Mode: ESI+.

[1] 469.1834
Vs (>50%) at m/z 469.1835 [C24H30NaO8+ (precursor)].
S (20-50%) at m/z 133.0649 [C9H9O+].
M (5-20%) at m/z 134.0698,319.1147 [C15H20NaO6+].
W (<5%) at m/z 320.1245.
Interpretation: Tentative composition C24H30NaO8+. RT 4.2 min.

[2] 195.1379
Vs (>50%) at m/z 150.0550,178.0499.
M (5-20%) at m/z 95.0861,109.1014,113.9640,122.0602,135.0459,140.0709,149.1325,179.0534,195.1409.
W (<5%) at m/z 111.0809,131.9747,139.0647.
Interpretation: Ion formula C12H19O2+; adduct and structure open. A better scan would help confirm this. Much of the strong signal is not assigned to this ion. RT 4.2 min.

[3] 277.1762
Vs (>50%) at m/z 87.0446 [C4H7O2+],172.0968 [C8H14NO3+].
M (5-20%) at m/z 158.0807 [C7H12NO3+],173.1002,233.1326.
W (<5%) at m/z 149.0234 [C8H5O3+].
Interpretation: Tentative composition C12H25N2O5+. RT 4.3 min.

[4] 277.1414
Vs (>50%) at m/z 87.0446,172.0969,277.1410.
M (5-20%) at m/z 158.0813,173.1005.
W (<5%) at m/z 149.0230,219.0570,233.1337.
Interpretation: Tentative composition C14H22NaO4+. This ion alone may not settle the call. RT 4.2 min.

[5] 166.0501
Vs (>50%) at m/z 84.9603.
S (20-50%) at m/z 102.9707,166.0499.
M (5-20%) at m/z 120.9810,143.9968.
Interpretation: Reads as calcium adduct ion (CaC2H12N3O3+). RT 4.3 min.

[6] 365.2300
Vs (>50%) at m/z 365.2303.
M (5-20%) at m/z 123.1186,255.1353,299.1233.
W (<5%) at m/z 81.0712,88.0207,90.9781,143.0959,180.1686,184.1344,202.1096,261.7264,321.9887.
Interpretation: Ion formula C19H34NaO5+; adduct and structure open. This ion alone may not settle the call. RT 4.2 min.

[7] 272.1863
Vs (>50%) at m/z 195.1381 [C12H19O2+ (loss of C2H7NO2)],255.1591 [C14H23O4+ (loss of NH3)].
M (5-20%) at m/z 81.0712,109.1026,139.0773,196.1447,256.1635.
W (<5%) at m/z 87.0450 [C4H7O2+].
Interpretation: Likely formula C14H22O4 ([M+NH4]+, ion C14H26NO4+). A better scan would help confirm this. RT 4.3 min.

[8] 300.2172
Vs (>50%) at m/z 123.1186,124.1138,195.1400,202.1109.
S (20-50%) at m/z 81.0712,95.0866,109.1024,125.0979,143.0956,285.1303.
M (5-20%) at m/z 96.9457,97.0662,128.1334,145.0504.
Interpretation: Tentative composition C16H30NO4+. A better scan would help confirm this. Much of the strong signal is not assigned to this ion. RT 4.2 min.

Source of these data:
Species: Zea mays
Acquired on: Q-Exactive
Method: Q-Exactive LC-MS/MS
Health: healthy
Project: 3D-Maize I
Tags: Maize, Metabolomics, LC-MS/MS
